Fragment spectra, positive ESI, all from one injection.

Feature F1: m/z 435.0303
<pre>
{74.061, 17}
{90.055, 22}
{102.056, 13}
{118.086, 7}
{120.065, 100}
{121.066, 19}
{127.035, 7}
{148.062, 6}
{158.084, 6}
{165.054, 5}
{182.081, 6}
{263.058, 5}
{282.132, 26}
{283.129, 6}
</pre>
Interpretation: Low-mass fragments fit 148.062 C6H6N5+, 120.065 C4H10NO3+, 118.086 C5H12NO2+, 102.056 C4H8NO2+, 90.055 C3H8NO2+, 74.061 C3H8NO+. Ranked ion formulas (unconfirmed): C11H12N6O11P+, score 0.37. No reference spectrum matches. RT = 15 s

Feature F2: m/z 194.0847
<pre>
{70.065, 4} <C4H8N+>
{72.083, 6}
{84.082, 27} <C5H10N+>
{86.097, 17} <C5H12N+>
{88.039, 5} <C3H6NO2+>
{102.055, 100} <C4H8NO2+ (loss of C3H8OS)>
{110.070, 6}
{116.071, 8} <C5H10NO2+ (loss of C2H6OS)>
{123.041, 7}
{130.086, 39} <C6H12NO2+ (loss of CH4OS)>
{138.066, 73}
{139.069, 4}
{149.027, 20} <C5H9O3S+ (loss of C2H7N)>
</pre>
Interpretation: Best ion formula, uncertain: C7H16NO3S+. This spectrum alone may not be enough to confirm it. Estimated probability 0.84. RT = 17 s.
Possible structures for C7H15NO3S [M+H]+ (probability): CCNC(CCS(C)=O)C(=O)O (in silico), p=0.14 | other, p=0.86

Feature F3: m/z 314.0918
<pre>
{97.029, 12} <C5H5O2+>
{121.066, 40} <C8H9O+>
{122.067, 6}
{136.062, 100} <C5H6N5+>
{137.061, 5} <C8H9O2+>
{138.092, 7} <C8H12NO+>
{153.017, 12} <C5H3N3O3+•>
{164.055, 14}
{165.018, 5} <C8H5O4+>
{182.084, 4}
</pre>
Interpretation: Likely formula C11H15N5O4S ([M+H]+, ion C11H16N5O4S+). Estimated probability 0.81. RT = 22 s.
Possible structures for C11H15N5O4S [M+H]+ (probability): 5'-Deoxy-5'-(methylsulfinyl)adenosine, C[S+]([O-])CC1OC(n2cnc3c(N)ncnc32)C(O)C1O, p=0.26 | other, p=0.74

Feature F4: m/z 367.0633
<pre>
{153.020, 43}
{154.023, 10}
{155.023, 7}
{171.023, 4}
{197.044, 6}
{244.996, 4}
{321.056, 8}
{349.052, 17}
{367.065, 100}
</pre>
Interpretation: The ion is C14H16NaO10+. This scan alone may not settle the call. RT = 26 s

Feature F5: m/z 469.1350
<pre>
{139.039, 100} <C7H7O3+>
{140.041, 12}
{151.041, 5}
{153.013, 5}
{163.038, 13}
{169.054, 8}
{181.053, 7}
{195.064, 5}
{205.052, 5}
</pre>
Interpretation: The ion is C21H25O12+. Class: Flavonoids. This scan alone may not settle the call. Estimated probability 0.95. RT = 80 s

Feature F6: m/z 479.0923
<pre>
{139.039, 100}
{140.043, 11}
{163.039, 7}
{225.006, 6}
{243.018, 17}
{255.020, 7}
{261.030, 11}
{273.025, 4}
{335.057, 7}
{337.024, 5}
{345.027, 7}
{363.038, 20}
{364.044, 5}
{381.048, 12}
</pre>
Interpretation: Low-mass fragments fit 139.039 C7H7O3+. No confident formula. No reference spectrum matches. RT = 88 s

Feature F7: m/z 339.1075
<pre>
{119.049, 12} <C8H7O+>
{139.040, 13} <C7H7O3+>
{140.046, 6}
{147.043, 100} <C9H7O2+>
{148.046, 5}
{245.048, 5}
</pre>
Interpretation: Best ion formula, uncertain: C16H19O8+. This ion alone may not settle the call. Estimated probability 0.64. RT = 100 s

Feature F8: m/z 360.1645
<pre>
{103.055, 9} <C8H7+>
{131.049, 100} <C9H7O+>
{132.052, 12}
{139.040, 8}
{163.075, 26} <C10H11O2+>
{219.019, 8}
{237.030, 4}
</pre>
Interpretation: Likely coniferin, COc1cc(C=CCO)ccc1OC1OC(CO)C(O)C(O)C1O or a close isomer (C16H22O8, [M+NH4]+). Estimated probability 0.76. RT = 107 s.
Possible structures for C16H22O8 [M+NH4]+ (probability): coniferin, COc1cc(C=CCO)ccc1OC1OC(CO)C(O)C(O)C1O, p=0.39 | COc1cc(C=CCOC2OC(CO)C(O)C(O)C2O)ccc1O, p=0.08 | other, p=0.53

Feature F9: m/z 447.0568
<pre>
{139.040, 6} <C7H7O3+>
{153.020, 6}
{215.034, 4} <C12H7O4+>
{231.027, 6}
{259.026, 30}
{260.028, 7}
{276.019, 4}
{277.035, 100} <C13H9O7+>
{278.039, 15}
{303.013, 18}
</pre>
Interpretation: The ion is C20H15O12+. Class: Tannins. This scan alone may not settle the call. Estimated probability 0.97. RT = 155 s

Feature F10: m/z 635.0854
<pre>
{153.019, 11} <C7H5O4+>
{277.034, 100} <C13H9O7+>
{278.038, 17}
{279.042, 4}
{303.015, 33}
{304.017, 8}
{447.056, 4} <C20H15O12+>
</pre>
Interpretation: Likely formula C27H22O18 ([M+H]+, ion C27H23O18+). Class: Tannins. Estimated probability 0.95. RT = 157 s.
Possible structures for C27H22O18 [M+H]+ (probability): Corilagin, O=C(OC1OC2COC(=O)c3cc(O)c(O)c(O)c3-c3c(cc(O)c(O)c3O)C(=O)OC(C2O)C1O)c1cc(O)c(O)c(O)c1, p=0.30 | Strictinin, O=C(OC1OC2COC(=O)c3cc(O)c(O)c(O)c3-c3c(cc(O)c(O)c3O)C(=O)OC2C(O)C1O)c1cc(O)c(O)c(O)c1, p=0.09 | O=C(OC(C(=O)CO)C1OC(=O)c2cc(O)c(O)c(O)c2-c2c(cc(O)c(O)c2O)C(=O)OCC1O)c1cc(O)c(O)c(O)c1, p=0.03 | other, p=0.58

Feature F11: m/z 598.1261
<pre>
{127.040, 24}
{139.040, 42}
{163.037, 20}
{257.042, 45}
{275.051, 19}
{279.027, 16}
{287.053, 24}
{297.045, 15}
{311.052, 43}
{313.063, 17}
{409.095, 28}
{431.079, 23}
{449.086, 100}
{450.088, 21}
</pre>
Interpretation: Low-mass fragments fit 139.040 C7H7O3+. Ranked ion formulas (unconfirmed): C29H25N3NaO8S+, score 0.10. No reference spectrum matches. RT = 170 s

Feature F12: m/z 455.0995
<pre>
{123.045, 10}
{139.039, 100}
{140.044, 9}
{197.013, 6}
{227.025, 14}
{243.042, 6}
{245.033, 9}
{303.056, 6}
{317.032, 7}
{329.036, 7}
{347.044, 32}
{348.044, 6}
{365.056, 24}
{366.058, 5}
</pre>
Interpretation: Low-mass fragments fit 139.039 C7H7O3+, 123.045 C7H7O2+. No confident formula. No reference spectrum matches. RT = 185 s

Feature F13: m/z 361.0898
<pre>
{91.056, 6}
{119.049, 22} <C8H7O+>
{120.056, 5}
{139.043, 6}
{143.005, 5}
{147.045, 100} <C9H7O2+>
{148.048, 18}
{169.027, 13} <C9H6NaO2+>
{197.034, 5}
{215.054, 9}
{257.032, 22}
{315.086, 5}
{343.080, 14} <C16H16NaO7+ (loss of H2O)>
{361.089, 35} <C16H18NaO8+ (precursor)>
</pre>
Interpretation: Likely O=C(C=Cc1ccc(O)cc1)OC1CC(O)(C(=O)O)CC(O)C1O or a close isomer (C16H18O8, [M+Na]+). Estimated probability 0.72. RT = 188 s.
Possible structures for C16H18O8 [M+Na]+ (probability): O=C(C=Cc1ccc(O)cc1)OC1CC(O)(C(=O)O)CC(O)C1O, p=0.43 | 4-P-Coumaroylquinic acid, O=C(C=Cc1ccc(O)cc1)OC1C(O)CC(O)(C(=O)O)CC1O, p=0.04 | other, p=0.53

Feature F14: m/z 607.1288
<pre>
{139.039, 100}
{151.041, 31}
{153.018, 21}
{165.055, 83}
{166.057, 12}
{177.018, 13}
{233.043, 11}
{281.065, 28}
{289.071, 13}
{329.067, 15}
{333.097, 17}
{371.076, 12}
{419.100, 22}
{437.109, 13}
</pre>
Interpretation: No confident formula. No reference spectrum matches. RT = 201 s

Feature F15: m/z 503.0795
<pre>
{131.049, 9} <C9H7O+>
{135.042, 6} <C6H8NaO2+>
{137.058, 11} <C6H10NaO2+>
{145.029, 8} <C9H5O2+>
{153.020, 9}
{163.039, 100} <C9H7O3+>
{163.075, 19} <C10H11O2+>
{164.081, 7}
{185.042, 8} <C6H10NaO5+>
{319.045, 8} <C15H11O8+>
{340.018, 13}
{341.028, 13} <C15H10NaO8+>
{411.025, 10}
{503.082, 33} <C21H20NaO13+ (precursor)>
</pre>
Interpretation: [M+Na]+ of C21H20O13; a weak lead is Myricetin-3-O-galactoside, O=c1c(OC2OC(CO)C(O)C(O)C2O)c(-c2cc(O)c(O)c(O)c2)oc2cc(O)cc(O)c12 or something close to it. Estimated probability 0.60. RT = 213 s.
Possible structures for C21H20O13 [M+Na]+ (probability): Myricetin-3-O-galactoside, O=c1c(OC2OC(CO)C(O)C(O)C2O)c(-c2cc(O)c(O)c(O)c2)oc2cc(O)cc(O)c12, p=0.16 | other, p=0.84

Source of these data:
Source given for the study: food metagenome
Instrument: maXis
Food category: food_source_plant
Method: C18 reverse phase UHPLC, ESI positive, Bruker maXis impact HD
Material: Tea_leaf_unsweetened
Setting: solid material, frozen
Extract: ethanol-water (19:1)
Project: GFOP - Food - Beverage - Data set 1
